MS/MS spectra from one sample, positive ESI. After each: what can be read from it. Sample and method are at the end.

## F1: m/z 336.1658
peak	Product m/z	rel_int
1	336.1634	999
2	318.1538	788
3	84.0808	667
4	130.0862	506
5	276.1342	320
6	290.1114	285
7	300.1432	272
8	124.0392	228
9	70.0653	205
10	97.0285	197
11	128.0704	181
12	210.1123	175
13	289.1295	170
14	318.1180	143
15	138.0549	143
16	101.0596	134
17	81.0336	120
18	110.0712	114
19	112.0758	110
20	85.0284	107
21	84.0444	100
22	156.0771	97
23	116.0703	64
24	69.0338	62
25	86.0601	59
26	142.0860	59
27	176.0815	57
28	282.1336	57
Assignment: Tentative composition C14H26NO8+. This spectrum alone may not be enough to confirm it. (p = 0.67). RT = 20 s

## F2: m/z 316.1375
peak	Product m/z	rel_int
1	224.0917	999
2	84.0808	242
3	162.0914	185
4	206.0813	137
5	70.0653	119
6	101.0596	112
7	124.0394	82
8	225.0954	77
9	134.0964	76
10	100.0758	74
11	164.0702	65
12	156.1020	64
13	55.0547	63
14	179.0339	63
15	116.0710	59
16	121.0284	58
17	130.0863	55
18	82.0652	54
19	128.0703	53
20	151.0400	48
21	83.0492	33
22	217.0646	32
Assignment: Low-mass fragments fit 134.0964 C9H12N+, 124.0394 C6H6NO2+, 101.0596 C5H9O2+, 84.0808 C5H10N+, 70.0653 C4H8N+. Often a marker: 84.0808 (lysine or pipecolate immonium); isomers are possible. Tentative formulas, best first: C14H22NO7+, score 0.21. RT = 30 s

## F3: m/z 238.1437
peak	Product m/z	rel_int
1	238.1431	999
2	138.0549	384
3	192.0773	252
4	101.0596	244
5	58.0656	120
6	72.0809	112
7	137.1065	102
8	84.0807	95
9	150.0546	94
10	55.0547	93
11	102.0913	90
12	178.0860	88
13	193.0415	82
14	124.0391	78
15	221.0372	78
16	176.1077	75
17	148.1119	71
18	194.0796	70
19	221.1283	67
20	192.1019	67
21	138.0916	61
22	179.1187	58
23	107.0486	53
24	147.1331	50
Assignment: Precursor loses C2H6O to 192.1019. Assigned ions: 138.0549 C7H8NO2+, 101.0596 C5H9O2+, 72.0809 C4H10N+, 58.0656 C3H8N+. Tentative composition C13H20NO3+. (p = 0.80). RT = 41 s

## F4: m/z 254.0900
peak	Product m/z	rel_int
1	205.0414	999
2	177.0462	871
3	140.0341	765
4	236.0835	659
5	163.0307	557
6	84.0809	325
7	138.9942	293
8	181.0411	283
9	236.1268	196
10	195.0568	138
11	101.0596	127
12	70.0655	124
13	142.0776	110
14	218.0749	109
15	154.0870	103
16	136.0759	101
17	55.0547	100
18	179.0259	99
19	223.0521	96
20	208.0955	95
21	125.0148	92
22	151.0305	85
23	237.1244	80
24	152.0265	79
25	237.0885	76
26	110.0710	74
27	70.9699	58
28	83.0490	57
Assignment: Low-mass fragments fit 136.0759 C8H10NO+, 101.0596 C5H9O2+, 84.0809 C5H10N+, 70.0655 C4H8N+, 55.0547 C4H7+. Often a marker: 84.0809 (lysine or pipecolate immonium); isomers are possible. RT = 42 s

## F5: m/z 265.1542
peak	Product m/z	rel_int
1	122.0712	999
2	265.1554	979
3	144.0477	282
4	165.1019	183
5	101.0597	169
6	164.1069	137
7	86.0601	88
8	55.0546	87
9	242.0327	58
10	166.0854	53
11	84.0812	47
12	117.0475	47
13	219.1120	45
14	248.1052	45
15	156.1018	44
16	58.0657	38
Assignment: Tentative composition C14H21N2O3+. Another ion of the same compound would help confirm this. RT = 44 s

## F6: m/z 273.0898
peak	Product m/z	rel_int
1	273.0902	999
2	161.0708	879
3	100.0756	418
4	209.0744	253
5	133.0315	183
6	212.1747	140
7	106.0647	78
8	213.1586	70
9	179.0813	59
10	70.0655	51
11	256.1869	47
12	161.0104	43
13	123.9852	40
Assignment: Precursor loses CH2O2 + H2O to 209.0744. C11H17N2O4S+; most likely C11H16N2O4S as [M+H]+. No structure assigned. (p = 0.79). RT = 70 s

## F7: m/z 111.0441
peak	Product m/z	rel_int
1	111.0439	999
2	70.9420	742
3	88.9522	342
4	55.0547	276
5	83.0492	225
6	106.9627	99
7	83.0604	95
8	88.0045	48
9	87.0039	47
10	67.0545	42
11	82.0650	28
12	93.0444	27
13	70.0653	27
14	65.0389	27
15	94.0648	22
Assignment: Precursor loses CO to 83.0492. Assigned ions: 83.0492 C5H7O+, 67.0545 C5H7+, 55.0547 C4H7+. C6H7O2+; most likely C6H6O2 as [M+H]+. No structure assigned. RT = 131 s

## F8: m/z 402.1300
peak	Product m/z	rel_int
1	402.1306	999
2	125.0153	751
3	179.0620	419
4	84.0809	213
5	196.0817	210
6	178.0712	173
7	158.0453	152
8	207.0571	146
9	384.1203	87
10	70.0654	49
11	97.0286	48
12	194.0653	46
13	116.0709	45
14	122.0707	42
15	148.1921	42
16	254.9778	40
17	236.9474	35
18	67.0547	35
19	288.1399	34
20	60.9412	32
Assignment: Precursor loses H2O to 384.1203. Tentative formulas, best first: C17H25NO8P+, score 0.88. If right, neutral C17H24NO8P, [M+H]+. Assuming C17H25NO8P+: main product ions: 384.1203 C17H23NO7P+, 178.0712 C6H12NO5+, 158.0453 C6H8NO4+, 97.0286 C5H5O2+, 84.0809 C5H10N+, 70.0654 C4H8N+. RT = 140 s

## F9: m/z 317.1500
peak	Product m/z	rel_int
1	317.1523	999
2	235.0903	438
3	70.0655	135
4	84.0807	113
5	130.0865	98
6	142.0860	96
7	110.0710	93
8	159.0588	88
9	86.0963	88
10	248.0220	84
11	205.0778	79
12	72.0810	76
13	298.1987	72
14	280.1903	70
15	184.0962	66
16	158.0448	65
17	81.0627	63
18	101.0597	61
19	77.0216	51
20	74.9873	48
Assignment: Low-mass fragments fit 142.0860 C7H12NO2+, 130.0865 C6H12NO2+, 110.0710 C5H8N3+, 84.0807 C5H10N+, 70.0655 C4H8N+. Often a marker: 110.0710 (histidine immonium), 84.0807 (lysine or pipecolate immonium), 70.0655 (proline immonium); isomers are possible. RT = 142 s

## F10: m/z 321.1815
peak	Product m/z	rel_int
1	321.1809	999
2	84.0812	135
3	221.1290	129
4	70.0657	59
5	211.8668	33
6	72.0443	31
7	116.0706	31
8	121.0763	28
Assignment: Low-mass fragments fit 121.0763 C7H9N2+, 116.0706 C5H10NO2+, 84.0812 C5H10N+, 72.0443 C3H6NO+, 70.0657 C4H8N+. Often a marker: 84.0812 (lysine or pipecolate immonium), 70.0657 (proline immonium); isomers are possible. Tentative formulas, best first: C17H25N2O4+, score 0.19. RT = 144 s

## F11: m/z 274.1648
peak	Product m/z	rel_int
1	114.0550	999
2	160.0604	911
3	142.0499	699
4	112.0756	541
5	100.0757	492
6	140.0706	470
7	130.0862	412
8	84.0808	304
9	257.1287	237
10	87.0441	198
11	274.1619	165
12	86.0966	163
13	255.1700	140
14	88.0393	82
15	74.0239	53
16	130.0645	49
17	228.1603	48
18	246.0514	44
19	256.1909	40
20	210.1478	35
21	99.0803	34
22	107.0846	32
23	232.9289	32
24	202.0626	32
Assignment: C13H24NO5+; most likely C13H23NO5 as [M+H]+. No structure assigned. A better scan would help confirm this. (p = 0.81). RT = 149 s.
Ranked candidates for C13H23NO5 [M+H]+: NC(CCC(=O)O)C(=O)CCCCCCCC(=O)O (in silico): 0.12 | other: 0.88

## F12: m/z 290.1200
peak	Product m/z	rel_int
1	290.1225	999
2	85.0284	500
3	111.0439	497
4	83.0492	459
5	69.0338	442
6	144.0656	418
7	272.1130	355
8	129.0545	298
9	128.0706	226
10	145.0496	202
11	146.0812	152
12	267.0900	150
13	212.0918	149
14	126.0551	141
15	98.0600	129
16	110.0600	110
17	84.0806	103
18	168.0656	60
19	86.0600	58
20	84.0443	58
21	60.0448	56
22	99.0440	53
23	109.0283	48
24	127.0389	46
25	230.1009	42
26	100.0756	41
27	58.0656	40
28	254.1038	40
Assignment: Tentative formulas, best first: C10H21NNaO7+, score 0.58; C16H20NO2S+, score 0.12. If right, neutral C10H21NO7, [M+Na]+. Assuming C10H21NNaO7+: assigned ions: 111.0439 C6H7O2+, 85.0284 C4H5O2+, 83.0492 C5H7O+. RT = 150 s

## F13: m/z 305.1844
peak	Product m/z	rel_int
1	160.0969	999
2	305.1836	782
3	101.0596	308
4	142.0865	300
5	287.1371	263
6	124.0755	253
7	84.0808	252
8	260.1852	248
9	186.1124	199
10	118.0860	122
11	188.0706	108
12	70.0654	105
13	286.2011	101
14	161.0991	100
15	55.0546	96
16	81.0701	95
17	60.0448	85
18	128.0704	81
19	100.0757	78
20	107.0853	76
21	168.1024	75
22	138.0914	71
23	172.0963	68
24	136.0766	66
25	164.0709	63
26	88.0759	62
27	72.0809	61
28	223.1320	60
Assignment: Low-mass fragments fit 160.0969 C7H14NO3+, 142.0865 C7H12NO2+, 124.0755 C7H10NO+, 101.0596 C5H9O2+, 84.0808 C5H10N+. Often a marker: 84.0808 (lysine or pipecolate immonium); isomers are possible. Tentative formulas, best first: C17H25N2O3+, score 0.09. RT = 152 s

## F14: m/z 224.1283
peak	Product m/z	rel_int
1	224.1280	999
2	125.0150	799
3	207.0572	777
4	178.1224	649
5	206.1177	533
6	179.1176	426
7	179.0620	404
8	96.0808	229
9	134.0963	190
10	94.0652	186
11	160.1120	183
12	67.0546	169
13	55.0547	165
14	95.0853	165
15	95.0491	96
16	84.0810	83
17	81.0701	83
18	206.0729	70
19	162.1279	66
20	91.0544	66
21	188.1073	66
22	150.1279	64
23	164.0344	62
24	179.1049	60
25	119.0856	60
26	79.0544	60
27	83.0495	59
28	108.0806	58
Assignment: Precursor loses H2O to 206.1177, CH2O2 to 178.1224, CH2O2 + H2O to 160.1120, C5H7NO3 to 95.0853. Tentative composition C12H18NO3+. (p = 0.80). RT = 153 s

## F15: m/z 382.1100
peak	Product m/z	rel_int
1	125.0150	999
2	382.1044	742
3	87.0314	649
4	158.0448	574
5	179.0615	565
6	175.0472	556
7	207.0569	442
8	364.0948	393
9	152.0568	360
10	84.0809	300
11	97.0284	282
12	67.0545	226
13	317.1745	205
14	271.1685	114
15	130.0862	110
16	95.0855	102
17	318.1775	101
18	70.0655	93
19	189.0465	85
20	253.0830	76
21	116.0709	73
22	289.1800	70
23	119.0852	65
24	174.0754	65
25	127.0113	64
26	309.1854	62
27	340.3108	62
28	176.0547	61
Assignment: Low-mass fragments fit 158.0448 C6H8NO4+, 130.0862 C6H12NO2+, 97.0284 C5H5O2+, 84.0809 C5H10N+, 67.0545 C5H7+. Often a marker: 84.0809 (lysine or pipecolate immonium); isomers are possible. RT = 157 s

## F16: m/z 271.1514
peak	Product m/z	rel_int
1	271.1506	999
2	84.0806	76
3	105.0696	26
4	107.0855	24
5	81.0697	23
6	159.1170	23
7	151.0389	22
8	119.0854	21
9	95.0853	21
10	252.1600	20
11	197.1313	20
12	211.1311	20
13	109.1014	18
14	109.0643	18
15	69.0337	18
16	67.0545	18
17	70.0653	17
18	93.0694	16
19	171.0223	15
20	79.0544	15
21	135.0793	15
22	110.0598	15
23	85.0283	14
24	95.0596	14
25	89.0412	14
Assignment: Precursor loses C2H4O2 to 211.1311. Low-mass fragments fit 159.1170 C12H15+, 107.0855 C8H11+, 105.0696 C8H9+, 84.0806 C5H10N+, 81.0697 C6H9+. Often a marker: 84.0806 (lysine or pipecolate immonium); isomers are possible. RT = 165 s

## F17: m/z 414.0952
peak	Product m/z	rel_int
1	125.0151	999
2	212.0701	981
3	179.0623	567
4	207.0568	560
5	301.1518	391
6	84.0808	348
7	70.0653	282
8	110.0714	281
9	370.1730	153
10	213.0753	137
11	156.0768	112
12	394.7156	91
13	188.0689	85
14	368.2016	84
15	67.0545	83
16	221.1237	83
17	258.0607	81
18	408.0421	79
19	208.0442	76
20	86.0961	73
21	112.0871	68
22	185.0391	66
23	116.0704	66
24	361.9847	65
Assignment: Low-mass fragments fit 156.0768 C6H10N3O2+, 110.0714 C5H8N3+, 84.0808 C5H10N+, 70.0653 C4H8N+, 67.0545 C5H7+. Often a marker: 110.0714 (histidine immonium), 84.0808 (lysine or pipecolate immonium), 70.0653 (proline immonium); isomers are possible. RT = 169 s

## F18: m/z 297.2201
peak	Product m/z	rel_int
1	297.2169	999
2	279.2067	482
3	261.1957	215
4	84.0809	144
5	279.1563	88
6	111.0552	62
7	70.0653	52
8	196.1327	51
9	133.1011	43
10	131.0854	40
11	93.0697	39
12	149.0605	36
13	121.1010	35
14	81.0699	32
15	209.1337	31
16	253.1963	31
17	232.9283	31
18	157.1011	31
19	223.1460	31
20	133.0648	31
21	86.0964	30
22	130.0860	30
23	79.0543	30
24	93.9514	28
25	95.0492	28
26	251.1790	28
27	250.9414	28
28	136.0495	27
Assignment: Low-mass fragments fit 133.1011 C10H13+, 131.0854 C10H11+, 93.0697 C7H9+, 84.0809 C5H10N+, 70.0653 C4H8N+. Often a marker: 84.0809 (lysine or pipecolate immonium); isomers are possible. RT = 171 s

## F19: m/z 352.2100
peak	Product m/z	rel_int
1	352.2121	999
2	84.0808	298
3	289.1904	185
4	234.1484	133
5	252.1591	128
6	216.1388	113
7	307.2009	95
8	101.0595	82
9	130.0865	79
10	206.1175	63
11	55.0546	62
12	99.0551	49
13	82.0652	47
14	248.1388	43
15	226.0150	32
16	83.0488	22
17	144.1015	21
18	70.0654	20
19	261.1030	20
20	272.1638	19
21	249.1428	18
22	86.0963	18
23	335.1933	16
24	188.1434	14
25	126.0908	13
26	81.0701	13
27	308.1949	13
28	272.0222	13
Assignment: Low-mass fragments fit 130.0865 C6H12NO2+, 101.0595 C5H9O2+, 99.0551 C4H7N2O+, 84.0808 C5H10N+, 55.0546 C4H7+. Often a marker: 84.0808 (lysine or pipecolate immonium); isomers are possible. RT = 172 s

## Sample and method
Species: Mus musculus
Acquired on: Q Exactive
Preparation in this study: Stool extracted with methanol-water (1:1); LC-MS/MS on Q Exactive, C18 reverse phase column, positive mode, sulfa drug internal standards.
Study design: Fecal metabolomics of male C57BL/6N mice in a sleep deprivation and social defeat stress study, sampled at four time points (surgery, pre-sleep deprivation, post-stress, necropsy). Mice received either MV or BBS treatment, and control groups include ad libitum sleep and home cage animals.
Extract: methanol-water (1:1)
Latitude and longitude as deposited: 42.06 N, 87.67 W
Sleep: ad libitum
Time: surgery
Strain: C57BL/6N
Treatment: BBS (control)
Material: stool
Method: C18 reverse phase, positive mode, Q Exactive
Study: ONR Primary - Stool
Keywords: sleep, GNPS, ONR, Stool, Metabolomics
